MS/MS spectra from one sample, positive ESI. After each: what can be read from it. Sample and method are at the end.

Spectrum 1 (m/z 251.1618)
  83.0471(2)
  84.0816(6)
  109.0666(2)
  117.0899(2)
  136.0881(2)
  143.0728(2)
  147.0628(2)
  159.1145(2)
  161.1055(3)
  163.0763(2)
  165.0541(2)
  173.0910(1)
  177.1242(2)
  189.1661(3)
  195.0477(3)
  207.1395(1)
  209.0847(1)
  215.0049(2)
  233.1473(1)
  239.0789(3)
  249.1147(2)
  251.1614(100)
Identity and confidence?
Low-mass fragments fit 84.0816 C5H10N+. Commonly read as 84.0816 (lysine or pipecolate immonium), though other structures fit. It comes off at 3.2 min.

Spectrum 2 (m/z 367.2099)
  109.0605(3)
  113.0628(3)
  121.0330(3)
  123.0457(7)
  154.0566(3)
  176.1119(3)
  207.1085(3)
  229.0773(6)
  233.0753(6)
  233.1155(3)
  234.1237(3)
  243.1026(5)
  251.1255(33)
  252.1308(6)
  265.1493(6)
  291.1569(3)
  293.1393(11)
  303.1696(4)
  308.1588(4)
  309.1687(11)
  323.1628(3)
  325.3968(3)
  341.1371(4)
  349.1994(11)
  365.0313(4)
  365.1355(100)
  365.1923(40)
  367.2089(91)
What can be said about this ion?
Best ion formula, uncertain: C18H32NaO6+. A better scan would help confirm this. It comes off at 3.2 min.

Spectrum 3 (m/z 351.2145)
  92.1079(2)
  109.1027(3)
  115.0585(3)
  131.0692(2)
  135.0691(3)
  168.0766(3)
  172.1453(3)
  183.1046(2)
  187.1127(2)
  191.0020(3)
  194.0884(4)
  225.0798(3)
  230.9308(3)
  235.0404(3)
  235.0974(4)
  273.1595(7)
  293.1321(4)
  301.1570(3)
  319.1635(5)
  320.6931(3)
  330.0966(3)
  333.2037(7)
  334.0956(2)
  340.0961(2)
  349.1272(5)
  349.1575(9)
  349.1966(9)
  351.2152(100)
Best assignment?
Best ion formula, uncertain: C20H31O5+. A better scan would help confirm this. It comes off at 3.2 min.

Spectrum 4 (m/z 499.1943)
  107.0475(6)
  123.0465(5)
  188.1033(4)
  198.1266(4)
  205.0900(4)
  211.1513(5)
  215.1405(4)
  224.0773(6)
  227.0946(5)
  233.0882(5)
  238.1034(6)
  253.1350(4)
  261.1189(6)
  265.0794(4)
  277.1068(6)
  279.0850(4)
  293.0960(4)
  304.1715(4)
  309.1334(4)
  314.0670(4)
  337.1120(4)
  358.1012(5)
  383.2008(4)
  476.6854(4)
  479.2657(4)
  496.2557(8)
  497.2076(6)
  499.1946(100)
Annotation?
Best ion formula, uncertain: C25H32NaO9+. Another ion of the same compound would help confirm this. It comes off at 3.1 min.

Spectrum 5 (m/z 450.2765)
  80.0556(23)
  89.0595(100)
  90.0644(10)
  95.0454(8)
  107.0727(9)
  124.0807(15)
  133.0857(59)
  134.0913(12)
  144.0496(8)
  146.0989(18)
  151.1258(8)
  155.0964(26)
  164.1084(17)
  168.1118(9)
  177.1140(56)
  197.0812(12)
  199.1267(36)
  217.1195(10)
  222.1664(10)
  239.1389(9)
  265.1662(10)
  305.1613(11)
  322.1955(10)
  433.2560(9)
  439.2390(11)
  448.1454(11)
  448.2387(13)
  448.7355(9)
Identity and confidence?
Low-mass fragments fit 89.0595 C4H9O2+. Commonly read as 89.0595 (polyethylene glycol unit), though other structures fit. It comes off at 3.2 min.

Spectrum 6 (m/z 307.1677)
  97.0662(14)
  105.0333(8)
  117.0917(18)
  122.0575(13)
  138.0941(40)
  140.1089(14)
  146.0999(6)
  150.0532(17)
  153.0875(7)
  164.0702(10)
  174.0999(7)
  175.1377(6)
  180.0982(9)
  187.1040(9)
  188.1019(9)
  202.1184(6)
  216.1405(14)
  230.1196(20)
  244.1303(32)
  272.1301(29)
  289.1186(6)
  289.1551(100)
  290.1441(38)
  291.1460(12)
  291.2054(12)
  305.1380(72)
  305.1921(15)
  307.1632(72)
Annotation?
Neutral losses: H2O + NH3 to 272.1301. Low-mass fragments fit 117.0917 C6H13O2+. It comes off at 3.2 min.

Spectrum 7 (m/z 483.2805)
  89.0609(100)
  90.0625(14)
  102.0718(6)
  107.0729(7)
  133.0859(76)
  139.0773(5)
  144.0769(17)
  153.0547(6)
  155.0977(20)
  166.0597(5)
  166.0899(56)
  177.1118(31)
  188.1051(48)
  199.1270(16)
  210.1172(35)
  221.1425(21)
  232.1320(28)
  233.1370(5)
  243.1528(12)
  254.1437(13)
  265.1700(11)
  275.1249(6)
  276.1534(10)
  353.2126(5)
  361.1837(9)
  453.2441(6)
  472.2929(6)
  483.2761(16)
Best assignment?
Low-mass fragments fit 153.0547 C8H9O3+, 133.0859 C6H13O3+. Commonly read as 133.0859 (polyethylene glycol unit), though other structures fit. It comes off at 3.2 min.

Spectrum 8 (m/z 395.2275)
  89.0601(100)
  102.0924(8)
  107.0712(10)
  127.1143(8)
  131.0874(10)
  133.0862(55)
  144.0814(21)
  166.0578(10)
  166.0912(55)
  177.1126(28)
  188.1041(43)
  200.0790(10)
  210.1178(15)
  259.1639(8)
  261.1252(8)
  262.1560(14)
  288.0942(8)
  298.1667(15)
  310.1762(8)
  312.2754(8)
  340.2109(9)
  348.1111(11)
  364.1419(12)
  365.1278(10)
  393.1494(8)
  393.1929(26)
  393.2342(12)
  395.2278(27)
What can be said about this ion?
Low-mass fragments fit 144.0814 C10H10N+, 133.0862 C6H13O3+, 89.0601 C4H9O2+. Commonly read as 133.0862 (polyethylene glycol unit), 89.0601 (polyethylene glycol unit), though other structures fit. It comes off at 3.1 min.

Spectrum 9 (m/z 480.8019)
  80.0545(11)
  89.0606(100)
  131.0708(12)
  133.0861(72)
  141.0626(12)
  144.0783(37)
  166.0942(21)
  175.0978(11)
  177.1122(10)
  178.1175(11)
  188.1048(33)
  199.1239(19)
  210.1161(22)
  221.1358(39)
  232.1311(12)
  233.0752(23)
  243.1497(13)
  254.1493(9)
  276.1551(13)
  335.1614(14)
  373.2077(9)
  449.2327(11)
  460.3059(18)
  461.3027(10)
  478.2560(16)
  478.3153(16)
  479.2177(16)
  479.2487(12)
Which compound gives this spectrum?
Low-mass fragments fit 133.0861 C6H13O3+, 131.0708 C6H11O3+. Commonly read as 133.0861 (polyethylene glycol unit), though other structures fit. It comes off at 3.3 min.

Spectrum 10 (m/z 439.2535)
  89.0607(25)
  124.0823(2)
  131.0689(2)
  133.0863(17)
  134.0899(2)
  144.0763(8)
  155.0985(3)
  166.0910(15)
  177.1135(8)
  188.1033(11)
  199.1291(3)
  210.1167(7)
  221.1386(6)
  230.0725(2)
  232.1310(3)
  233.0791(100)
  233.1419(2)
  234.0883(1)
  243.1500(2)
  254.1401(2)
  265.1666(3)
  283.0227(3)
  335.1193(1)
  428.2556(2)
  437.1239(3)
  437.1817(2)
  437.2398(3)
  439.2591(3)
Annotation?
Low-mass fragments fit 144.0763 C5H10N3O2+, 133.0863 C6H13O3+. Commonly read as 133.0863 (polyethylene glycol unit), though other structures fit. It comes off at 3.2 min.

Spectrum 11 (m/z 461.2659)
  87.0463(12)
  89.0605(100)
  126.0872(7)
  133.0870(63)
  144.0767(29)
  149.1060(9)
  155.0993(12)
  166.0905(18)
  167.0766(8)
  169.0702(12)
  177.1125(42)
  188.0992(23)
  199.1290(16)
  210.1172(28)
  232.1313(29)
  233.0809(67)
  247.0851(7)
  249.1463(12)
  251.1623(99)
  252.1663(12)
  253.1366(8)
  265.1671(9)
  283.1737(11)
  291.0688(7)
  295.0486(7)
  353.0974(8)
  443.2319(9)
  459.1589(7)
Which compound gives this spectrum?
Best ion formula, uncertain: C25H37N2O6+. A better scan would help confirm this. It comes off at 3.2 min.

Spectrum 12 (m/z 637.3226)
  269.1299(5)
  271.0833(2)
  271.1392(7)
  284.1395(2)
  285.1607(9) <C17H21N2O2+>
  299.1761(4) <C18H23N2O2+>
  321.1656(3)
  322.1787(2)
  323.1532(5) <C23H19N2+>
  343.1651(42) <C19H23N2O4+>
  344.1018(2)
  344.1724(81) <C19H24N2O4+•>
  345.1772(19)
  346.1733(4)
  365.1343(2)
  379.1780(2)
  423.1390(2)
  469.2245(4)
  469.2633(6) <C22H37N4O7+>
  470.2645(4) <C26H36N3O5+>
  477.2276(2)
  510.2115(2)
  512.2490(5)
  513.2407(3)
  633.8480(2)
  635.2518(2)
  635.2993(3)
  637.3239(100) <C34H45N4O8+ precursor>
What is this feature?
Ion C34H45N4O8+, likely [2M+H]+ of C17H22N2O4; structure open. Another ion of the same compound would help confirm this. It comes off at 3.2 min.

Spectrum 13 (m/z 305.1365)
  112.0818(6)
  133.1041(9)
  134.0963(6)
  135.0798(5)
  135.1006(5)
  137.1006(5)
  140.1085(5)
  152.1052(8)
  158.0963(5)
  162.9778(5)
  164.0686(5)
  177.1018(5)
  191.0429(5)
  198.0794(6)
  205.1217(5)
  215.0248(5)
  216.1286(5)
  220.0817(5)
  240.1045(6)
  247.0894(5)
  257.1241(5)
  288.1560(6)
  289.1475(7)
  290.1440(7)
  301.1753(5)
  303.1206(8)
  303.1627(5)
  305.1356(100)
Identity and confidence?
Best ion formula, uncertain: C15H22NaO5+. A better scan would help confirm this. It comes off at 3.2 min.

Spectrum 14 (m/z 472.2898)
  80.0565(14)
  87.0442(12) <C4H7O2+>
  89.0600(100) <C4H9O2+>
  90.0633(17)
  102.0674(12)
  111.0734(11)
  117.0900(10) <C6H13O2+>
  124.0815(27)
  133.0872(83)
  142.0908(6)
  146.0959(11) <C10H12N+>
  149.0615(6)
  153.0823(6)
  155.1004(37)
  164.1000(6)
  177.1118(81) <C8H17O4+>
  199.1254(19)
  221.1378(44) <C10H21O5+>
  226.0538(6)
  231.0661(9) <C13H11O4+>
  233.0759(20)
  243.1548(10)
  261.0963(6) <C11H17O7+>
  263.0903(26)
  263.1245(9)
  264.1152(7)
  265.1388(8)
  364.1524(8)
What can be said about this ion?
Best ion formula, uncertain: C24H42NO8+. A better scan would help confirm this. It comes off at 3.2 min.

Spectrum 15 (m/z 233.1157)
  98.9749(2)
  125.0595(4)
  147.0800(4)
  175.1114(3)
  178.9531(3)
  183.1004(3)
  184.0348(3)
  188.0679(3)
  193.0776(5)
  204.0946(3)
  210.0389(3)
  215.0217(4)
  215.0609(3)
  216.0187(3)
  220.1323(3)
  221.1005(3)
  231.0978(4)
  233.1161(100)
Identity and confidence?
Best ion formula, uncertain: C12H18NaO3+. A better scan would help confirm this. It comes off at 3.1 min.

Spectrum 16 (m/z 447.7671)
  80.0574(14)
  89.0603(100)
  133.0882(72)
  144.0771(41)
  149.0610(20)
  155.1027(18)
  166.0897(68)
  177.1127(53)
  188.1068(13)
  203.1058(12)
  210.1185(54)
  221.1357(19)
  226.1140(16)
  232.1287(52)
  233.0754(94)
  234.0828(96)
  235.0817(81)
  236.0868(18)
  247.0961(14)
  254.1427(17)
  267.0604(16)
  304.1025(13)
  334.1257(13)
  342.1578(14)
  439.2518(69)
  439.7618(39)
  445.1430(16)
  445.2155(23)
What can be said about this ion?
Low-mass fragments fit 89.0603 C4H9O2+. Commonly read as 89.0603 (polyethylene glycol unit), though other structures fit. It comes off at 3.2 min.

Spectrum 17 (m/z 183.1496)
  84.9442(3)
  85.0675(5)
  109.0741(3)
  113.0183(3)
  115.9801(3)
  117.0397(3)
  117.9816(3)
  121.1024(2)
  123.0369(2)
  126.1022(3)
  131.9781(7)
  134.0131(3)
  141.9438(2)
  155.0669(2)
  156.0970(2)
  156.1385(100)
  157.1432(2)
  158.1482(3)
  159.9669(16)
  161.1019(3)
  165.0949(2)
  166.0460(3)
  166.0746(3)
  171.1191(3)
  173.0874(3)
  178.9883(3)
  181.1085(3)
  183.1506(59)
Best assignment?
Neutral losses: HCN to 156.1385. Low-mass fragments fit 156.1385 C9H18NO+. Tentative formulas, best first: C10H19N2O+, score 0.10. It comes off at 3.1 min.

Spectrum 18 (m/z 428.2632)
  80.0560(11)
  86.0990(6)
  89.0602(73) <C4H9O2+>
  90.0622(7)
  102.0673(15)
  105.0345(6)
  121.1050(6)
  124.0781(18)
  131.0704(9) <C6H11O3+>
  133.0875(100) <C9H11N+•>
  134.0891(5)
  146.0932(10)
  155.0990(34)
  164.1051(7)
  168.1078(12)
  177.1126(83) <C8H17O4+>
  199.1292(32)
  217.0840(8)
  221.1386(15) <C10H21O5+>
  230.0733(9)
  232.1118(6) <C17H14N+>
  233.0756(9)
  243.1376(6)
  243.1528(7)
  265.1637(7) <C12H25O6+>
  267.1100(7)
  273.0694(6)
  402.7041(7)
What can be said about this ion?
Best ion formula, uncertain: C22H38NO7+. A better scan would help confirm this. It comes off at 3.2 min.

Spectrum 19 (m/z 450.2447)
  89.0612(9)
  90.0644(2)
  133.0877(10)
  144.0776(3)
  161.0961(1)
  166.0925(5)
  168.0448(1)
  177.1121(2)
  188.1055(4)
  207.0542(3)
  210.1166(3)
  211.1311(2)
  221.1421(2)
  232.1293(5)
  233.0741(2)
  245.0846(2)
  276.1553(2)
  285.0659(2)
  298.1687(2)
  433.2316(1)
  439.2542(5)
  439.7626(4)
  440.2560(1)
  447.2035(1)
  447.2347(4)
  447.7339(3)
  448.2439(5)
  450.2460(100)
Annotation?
Best ion formula, uncertain: C22H37NNaO7+. Another ion of the same compound would help confirm this. It comes off at 3.2 min.

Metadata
Organism: Homo sapiens
Mass spectrometer: maXis
Material: feces
Data set: Danone fermentation study
